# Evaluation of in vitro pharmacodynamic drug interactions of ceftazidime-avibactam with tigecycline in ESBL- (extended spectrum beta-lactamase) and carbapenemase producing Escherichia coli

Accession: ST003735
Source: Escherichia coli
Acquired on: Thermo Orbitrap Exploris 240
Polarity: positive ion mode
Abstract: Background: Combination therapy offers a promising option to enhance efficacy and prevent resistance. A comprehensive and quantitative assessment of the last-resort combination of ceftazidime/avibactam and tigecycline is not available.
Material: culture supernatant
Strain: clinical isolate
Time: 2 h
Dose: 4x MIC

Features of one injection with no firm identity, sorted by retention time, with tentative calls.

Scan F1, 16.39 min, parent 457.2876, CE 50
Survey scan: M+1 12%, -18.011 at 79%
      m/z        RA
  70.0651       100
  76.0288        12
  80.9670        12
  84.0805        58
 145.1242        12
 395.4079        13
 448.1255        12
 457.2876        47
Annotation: Low-mass fragments fit 84.0805 C5H10N+, 70.0651 C4H8N+. Commonly read as 84.0805 (lysine or pipecolate immonium), 70.0651 (proline immonium), though other structures fit.

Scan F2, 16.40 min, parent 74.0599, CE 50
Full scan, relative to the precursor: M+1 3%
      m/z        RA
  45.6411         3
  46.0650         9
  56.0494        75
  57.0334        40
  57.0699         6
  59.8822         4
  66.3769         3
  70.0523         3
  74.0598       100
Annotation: Ion C3H8NO+, likely [M+H]+ of C3H7NO; structure open. Confidence 0.89.
Fragment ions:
m/z 46.0650 C2H8N+ (CO lost)
m/z 56.0494 C3H6N+ (H2O lost)
m/z 57.0334 C3H5O+ (NH3 lost)
m/z 74.0598 C3H8NO+ (precursor)
Ranked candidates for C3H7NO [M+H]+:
Aminoacetone, CC(=O)CN (39%)
Propanamide, CCC(N)=O (9%)
2-aminoprop-2-en-1-ol, C=C(N)CO (3%)
other (49%)

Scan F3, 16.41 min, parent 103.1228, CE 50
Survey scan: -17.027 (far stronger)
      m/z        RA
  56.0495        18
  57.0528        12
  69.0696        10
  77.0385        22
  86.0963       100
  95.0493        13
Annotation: Likely Cadaverine, NCCCCCN (C5H14N2, [M+H]+). Class: Organonitrogen compounds. Confidence 0.84.
Fragment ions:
m/z 56.0495 C3H6N+ (C2H9N lost)
m/z 86.0963 C5H12N+ (NH3 lost)
Ranked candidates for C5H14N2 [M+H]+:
Cadaverine, NCCCCCN (84%)
other (16%)

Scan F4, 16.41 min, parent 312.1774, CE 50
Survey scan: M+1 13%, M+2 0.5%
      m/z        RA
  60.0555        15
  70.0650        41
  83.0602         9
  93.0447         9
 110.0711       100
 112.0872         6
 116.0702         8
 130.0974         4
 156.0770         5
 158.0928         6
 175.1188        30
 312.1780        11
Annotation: [M+H]+ of C12H21N7O3; a weak lead is arginylhistidine, N=C(N)NCCCC(N)C(=O)NC(Cc1cnc[nH]1)C(=O)O or something close to it. Confidence 0.51.
Fragment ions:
m/z 70.0650 C4H8N+
m/z 83.0602 C4H7N2+
m/z 93.0447 C5H5N2+
m/z 110.0711 C5H8N3+
m/z 112.0872 C5H10N3+
m/z 116.0702 C5H10NO2+
m/z 130.0974 C5H12N3O+
m/z 156.0770 C6H10N3O2+
m/z 158.0928 C6H12N3O2+
m/z 175.1188 C6H15N4O2+
m/z 312.1780 C12H22N7O3+ (precursor)
Ranked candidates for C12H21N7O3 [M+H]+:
arginylhistidine, N=C(N)NCCCC(N)C(=O)NC(Cc1cnc[nH]1)C(=O)O (32%)
histidylarginine, NC(N)=NCCCC(NC(=O)C(N)Cc1cnc[nH]1)C(=O)O (5%)
other (63%)

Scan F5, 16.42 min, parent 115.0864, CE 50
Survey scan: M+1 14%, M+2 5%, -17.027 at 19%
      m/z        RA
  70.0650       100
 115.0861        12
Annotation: Ion formula C5H11N2O+; adduct and structure open. Confidence 1.00.
Fragment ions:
m/z 70.0650 C4H8N+ (CH3NO lost)
m/z 115.0861 C5H11N2O+ (precursor)
Ranked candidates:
3-aminopiperidin-2-one, NC1CCCNC1=O as [M+H]+ (27%)
Ornithine, NCCCC(N)C(=O)O as [M+H-H2O]+ (27%)
prolinamide, NC(=O)C1CCCN1 as [M+H]+ (7%)
other (39%)

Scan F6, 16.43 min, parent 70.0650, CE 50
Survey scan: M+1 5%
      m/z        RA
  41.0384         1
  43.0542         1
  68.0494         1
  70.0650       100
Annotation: Ion formula C4H8N+; adduct and structure open. Confidence 0.99.
Fragment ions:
m/z 41.0384 C3H5+ (CH3N lost)
m/z 43.0542 C3H7+ (HCN lost)
m/z 70.0650 C4H8N+ (precursor)

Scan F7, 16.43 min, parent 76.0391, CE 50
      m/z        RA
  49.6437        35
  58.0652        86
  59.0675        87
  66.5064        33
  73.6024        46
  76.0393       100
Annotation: Best ion formula, uncertain: C2H6NO2+. Some main peaks are unassigned, so the spectrum may be mixed.

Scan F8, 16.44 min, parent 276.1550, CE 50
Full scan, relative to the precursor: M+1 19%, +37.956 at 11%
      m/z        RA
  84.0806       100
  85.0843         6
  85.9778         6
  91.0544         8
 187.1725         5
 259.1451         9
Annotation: Ion C11H22N3O5+, likely [M+H]+ of C11H21N3O5; structure open. This scan alone may not settle the call. Confidence 0.77.
Fragment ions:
m/z 84.0806 C5H10N+
m/z 91.0544 C7H7+
Ranked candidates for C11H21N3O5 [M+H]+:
lysylglutamic acid, NCCCCC(N)C(=O)NC(CCC(=O)O)C(=O)O (34%)
gamma-Glutamyllysine, NCCCCC(NC(=O)CCC(N)C(=O)O)C(=O)O (10%)
other (56%)

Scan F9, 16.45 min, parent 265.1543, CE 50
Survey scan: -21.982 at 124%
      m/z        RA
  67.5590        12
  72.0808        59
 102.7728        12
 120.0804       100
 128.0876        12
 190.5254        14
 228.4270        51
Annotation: Best ion formula, uncertain: C14H21N2O3+. Confidence 0.89.
Fragment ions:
m/z 72.0808 C4H10N+
m/z 120.0804 C8H10N+
Ranked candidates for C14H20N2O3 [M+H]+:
Valylphenylalanine, CC(C)C(N)C(=O)NC(Cc1ccccc1)C(=O)O (27%)
Phenylalanylvaline, CC(C)C(NC(=O)C(N)Cc1ccccc1)C(=O)O (8%)
other (65%)

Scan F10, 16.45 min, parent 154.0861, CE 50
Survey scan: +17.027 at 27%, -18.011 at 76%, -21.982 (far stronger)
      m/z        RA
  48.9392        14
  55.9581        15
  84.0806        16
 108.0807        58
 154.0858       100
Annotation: Ion C8H12NO2+, likely [M+H]+ of C8H11NO2; structure open. Confidence 0.77.
Fragment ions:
m/z 84.0806 C5H10N+ (C3H2O2 lost)
m/z 108.0807 C7H10N+ (CH2O2 lost)
m/z 154.0858 C8H12NO2+ (precursor)

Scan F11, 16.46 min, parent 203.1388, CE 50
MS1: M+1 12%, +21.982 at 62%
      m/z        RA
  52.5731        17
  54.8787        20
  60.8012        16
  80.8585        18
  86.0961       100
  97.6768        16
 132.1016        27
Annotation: Ion C9H19N2O3+, likely [M+H]+ of C9H18N2O3; structure open. Confidence 0.98.
Fragment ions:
m/z 86.0961 C5H12N+
m/z 132.1016 C6H14NO2+ (C3H5NO lost)
Ranked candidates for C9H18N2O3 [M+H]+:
Ala-Leu, CC(C)CC(NC(=O)C(C)N)C(=O)O (39%)
Ala-Ile, CCC(C)C(NC(=O)C(C)N)C(=O)O (10%)
other (51%)

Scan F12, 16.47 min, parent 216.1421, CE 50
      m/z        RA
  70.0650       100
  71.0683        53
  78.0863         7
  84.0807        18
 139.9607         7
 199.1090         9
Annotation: Likely H-Pro-Val-OH, CC(C)C(NC(=O)C1CCCN1)C(=O)O or a close isomer (C10H18N2O3, [M+H]+). What was isolated is the M+1 isotope of that ion. Confidence 0.73.

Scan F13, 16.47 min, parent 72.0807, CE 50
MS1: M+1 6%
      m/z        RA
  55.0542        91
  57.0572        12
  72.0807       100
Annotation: Ion formula C4H10N+; adduct and structure open. May be an in-source fragment. Confidence 1.00.
Fragment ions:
m/z 55.0542 C4H7+ (NH3 lost)
m/z 72.0807 C4H10N+ (precursor)

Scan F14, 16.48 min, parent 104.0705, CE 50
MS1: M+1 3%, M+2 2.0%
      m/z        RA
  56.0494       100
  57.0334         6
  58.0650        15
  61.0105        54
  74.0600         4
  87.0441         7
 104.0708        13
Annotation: Ion C4H10NO2+, likely [M+H]+ of C4H9NO2; structure open. Confidence 0.86.
Fragment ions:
m/z 56.0494 C3H6N+ (CH4O2 lost)
m/z 57.0334 C3H5O+ (CH5NO lost)
m/z 58.0650 C3H8N+ (CH2O2 lost)
m/z 74.0600 C3H8NO+ (CH2O lost)
m/z 87.0441 C4H7O2+ (NH3 lost)
m/z 104.0708 C4H10NO2+ (precursor)
Ranked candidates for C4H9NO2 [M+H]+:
(3-aminooxetan-3-yl)methanol, NC1(CO)COC1 (11%)
other (89%)

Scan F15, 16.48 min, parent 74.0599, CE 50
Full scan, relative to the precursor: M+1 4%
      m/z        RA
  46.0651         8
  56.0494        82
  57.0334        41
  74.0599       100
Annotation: Ion C3H8NO+, likely [M+H]+ of C3H7NO; structure open. Confidence 0.89.
Fragment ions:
m/z 46.0651 C2H8N+ (CO lost)
m/z 56.0494 C3H6N+ (H2O lost)
m/z 57.0334 C3H5O+ (NH3 lost)
m/z 74.0599 C3H8NO+ (precursor)
Ranked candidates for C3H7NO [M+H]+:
Aminoacetone, CC(=O)CN (39%)
Propanamide, CCC(N)=O (9%)
2-aminoprop-2-en-1-ol, C=C(N)CO (3%)
other (49%)
